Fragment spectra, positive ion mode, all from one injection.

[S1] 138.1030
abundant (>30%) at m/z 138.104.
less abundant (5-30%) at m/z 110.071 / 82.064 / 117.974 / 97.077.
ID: Ion formula C7H12N3+; adduct and structure open. Eluted at 13.6 min.

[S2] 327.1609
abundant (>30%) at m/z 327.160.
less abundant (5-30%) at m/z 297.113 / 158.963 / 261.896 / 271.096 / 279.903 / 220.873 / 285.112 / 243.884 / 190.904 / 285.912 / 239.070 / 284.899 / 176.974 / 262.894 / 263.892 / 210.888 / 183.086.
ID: Ion formula probably C20H23O4+. This scan alone may not settle the call. Eluted at 13.6 min.

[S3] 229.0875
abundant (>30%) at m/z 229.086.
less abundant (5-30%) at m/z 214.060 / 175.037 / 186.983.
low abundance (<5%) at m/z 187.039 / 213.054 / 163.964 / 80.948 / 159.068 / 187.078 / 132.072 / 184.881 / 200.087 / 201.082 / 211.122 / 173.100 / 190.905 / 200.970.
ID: Ion formula C14H13O3+; adduct and structure open. This scan alone may not settle the call. Eluted at 13.6 min.

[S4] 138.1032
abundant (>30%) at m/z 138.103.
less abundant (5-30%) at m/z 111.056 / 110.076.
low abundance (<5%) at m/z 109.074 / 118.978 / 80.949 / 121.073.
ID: Ion formula probably C7H12N3+. Eluted at 13.6 min.

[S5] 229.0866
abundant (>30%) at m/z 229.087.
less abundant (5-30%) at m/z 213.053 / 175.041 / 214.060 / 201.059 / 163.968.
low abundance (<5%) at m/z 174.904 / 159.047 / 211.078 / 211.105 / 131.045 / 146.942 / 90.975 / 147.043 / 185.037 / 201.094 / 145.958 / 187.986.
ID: Ion formula probably C14H13O3+. Eluted at 13.6 min.

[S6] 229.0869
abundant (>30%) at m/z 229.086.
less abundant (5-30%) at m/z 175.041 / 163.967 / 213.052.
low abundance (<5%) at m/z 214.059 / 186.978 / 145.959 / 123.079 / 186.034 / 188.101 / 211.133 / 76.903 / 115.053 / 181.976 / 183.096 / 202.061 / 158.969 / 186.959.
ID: Ion formula probably C14H13O3+. Eluted at 13.6 min.

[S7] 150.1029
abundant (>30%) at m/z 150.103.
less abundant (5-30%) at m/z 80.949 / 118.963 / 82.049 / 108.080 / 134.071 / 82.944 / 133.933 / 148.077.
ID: Ion formula C8H12N3+; adduct and structure open. This scan alone may not settle the call. Eluted at 13.6 min.

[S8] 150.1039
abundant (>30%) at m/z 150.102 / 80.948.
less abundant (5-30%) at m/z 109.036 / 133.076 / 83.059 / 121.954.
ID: Precursor loses NH3 to 133.076. By mass alone: 133.076 C8H9N2+. Eluted at 13.7 min.

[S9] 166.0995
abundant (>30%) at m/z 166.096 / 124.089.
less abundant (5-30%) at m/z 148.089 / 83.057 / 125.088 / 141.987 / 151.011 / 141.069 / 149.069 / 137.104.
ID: Precursor loses H2O to 148.089, C2H2O to 124.089. Eluted at 13.7 min.

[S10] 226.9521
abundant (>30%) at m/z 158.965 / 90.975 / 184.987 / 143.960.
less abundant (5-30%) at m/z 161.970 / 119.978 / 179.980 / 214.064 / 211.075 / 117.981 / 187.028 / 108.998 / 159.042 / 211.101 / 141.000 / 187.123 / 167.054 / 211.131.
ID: Reads as inorganic or metal-containing ion. Eluted at 13.9 min.

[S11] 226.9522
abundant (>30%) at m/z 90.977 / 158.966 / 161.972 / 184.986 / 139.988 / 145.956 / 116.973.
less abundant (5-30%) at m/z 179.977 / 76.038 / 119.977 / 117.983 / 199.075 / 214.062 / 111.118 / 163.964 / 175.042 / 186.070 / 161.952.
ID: Reads as inorganic or metal-containing ion. Eluted at 13.9 min.

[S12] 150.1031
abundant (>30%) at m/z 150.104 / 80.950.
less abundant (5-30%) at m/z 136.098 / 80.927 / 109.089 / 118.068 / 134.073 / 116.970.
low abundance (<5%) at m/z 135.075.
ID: Ion formula probably C8H12N3+. This scan alone may not settle the call. Eluted at 13.9 min.

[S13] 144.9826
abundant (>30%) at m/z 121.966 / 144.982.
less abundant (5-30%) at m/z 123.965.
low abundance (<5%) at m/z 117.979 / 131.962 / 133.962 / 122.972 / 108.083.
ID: Reads as inorganic or metal-containing ion. Eluted at 13.9 min.

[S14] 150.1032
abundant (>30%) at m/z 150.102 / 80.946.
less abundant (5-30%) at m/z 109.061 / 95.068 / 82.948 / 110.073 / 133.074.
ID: Ion formula probably C8H12N3+. This scan alone may not settle the call. Eluted at 13.9 min.

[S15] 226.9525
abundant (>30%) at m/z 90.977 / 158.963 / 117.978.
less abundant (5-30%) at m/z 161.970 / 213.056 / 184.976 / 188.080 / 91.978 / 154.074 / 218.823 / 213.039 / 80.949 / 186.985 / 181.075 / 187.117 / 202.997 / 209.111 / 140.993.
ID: Reads as inorganic or metal-containing ion. Eluted at 13.9 min.

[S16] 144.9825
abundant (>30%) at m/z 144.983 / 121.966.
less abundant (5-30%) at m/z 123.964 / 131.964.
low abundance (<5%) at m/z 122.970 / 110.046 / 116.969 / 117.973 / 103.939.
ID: Reads as inorganic or metal-containing ion. Eluted at 13.9 min.

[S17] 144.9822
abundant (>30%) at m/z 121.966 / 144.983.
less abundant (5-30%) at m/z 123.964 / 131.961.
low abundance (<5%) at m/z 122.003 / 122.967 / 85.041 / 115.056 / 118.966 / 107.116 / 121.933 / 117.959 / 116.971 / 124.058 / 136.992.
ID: Reads as inorganic or metal-containing ion. Eluted at 14.0 min.

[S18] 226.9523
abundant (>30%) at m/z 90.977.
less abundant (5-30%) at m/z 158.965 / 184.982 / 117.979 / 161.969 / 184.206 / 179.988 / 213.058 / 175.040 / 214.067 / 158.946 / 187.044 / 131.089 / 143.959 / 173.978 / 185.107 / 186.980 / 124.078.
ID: Reads as inorganic or metal-containing ion. This scan alone may not settle the call. Eluted at 14.0 min.

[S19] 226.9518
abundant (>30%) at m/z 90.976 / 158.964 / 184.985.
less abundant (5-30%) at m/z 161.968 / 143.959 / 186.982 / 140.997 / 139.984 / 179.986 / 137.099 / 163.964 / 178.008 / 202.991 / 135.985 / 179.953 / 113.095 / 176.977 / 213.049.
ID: Reads as inorganic or metal-containing ion. Eluted at 14.0 min.

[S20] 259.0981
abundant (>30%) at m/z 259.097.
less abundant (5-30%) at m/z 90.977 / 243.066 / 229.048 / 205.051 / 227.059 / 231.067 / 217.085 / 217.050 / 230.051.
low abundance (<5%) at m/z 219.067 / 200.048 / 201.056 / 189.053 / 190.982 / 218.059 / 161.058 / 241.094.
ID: Ion formula C15H15O4+; adduct and structure open. This scan alone may not settle the call. Eluted at 14.0 min.

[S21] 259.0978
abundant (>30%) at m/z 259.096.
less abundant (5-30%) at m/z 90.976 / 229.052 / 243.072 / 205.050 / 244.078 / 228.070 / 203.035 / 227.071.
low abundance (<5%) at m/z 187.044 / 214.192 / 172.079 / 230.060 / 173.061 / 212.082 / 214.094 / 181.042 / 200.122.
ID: Ion formula C15H15O4+; adduct and structure open. Eluted at 14.0 min.

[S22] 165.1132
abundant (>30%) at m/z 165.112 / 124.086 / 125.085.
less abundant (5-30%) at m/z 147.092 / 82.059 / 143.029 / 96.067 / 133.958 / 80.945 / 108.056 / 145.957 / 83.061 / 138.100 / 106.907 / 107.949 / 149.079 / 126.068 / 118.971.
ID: By mass alone: 108.056 C5H6N3+. Eluted at 14.0 min.

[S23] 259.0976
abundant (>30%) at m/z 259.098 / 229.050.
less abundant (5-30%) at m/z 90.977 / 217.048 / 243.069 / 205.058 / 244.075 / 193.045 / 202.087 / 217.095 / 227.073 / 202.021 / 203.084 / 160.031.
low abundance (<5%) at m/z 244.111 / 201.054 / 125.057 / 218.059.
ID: Ion formula probably C15H15O4+. Eluted at 14.1 min.

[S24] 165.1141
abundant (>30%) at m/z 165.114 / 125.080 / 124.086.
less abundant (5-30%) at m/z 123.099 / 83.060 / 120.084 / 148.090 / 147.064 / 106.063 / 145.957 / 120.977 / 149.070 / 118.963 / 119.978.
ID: Ion formula probably C8H13N4+. Eluted at 14.1 min.

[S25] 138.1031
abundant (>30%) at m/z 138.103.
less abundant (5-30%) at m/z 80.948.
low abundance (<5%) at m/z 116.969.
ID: Ion formula C7H12N3+; adduct and structure open. This scan alone may not settle the call. Eluted at 14.1 min.

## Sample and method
Species: Citrus sinensis
Instrument: maXis 4G
Preparation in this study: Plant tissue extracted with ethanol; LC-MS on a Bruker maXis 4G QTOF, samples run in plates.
Health: Sick
Hlb disease rating: 4
Genotype: rootstock: Sour Orange
Material: Roots
Strain: Parson Brown
Project: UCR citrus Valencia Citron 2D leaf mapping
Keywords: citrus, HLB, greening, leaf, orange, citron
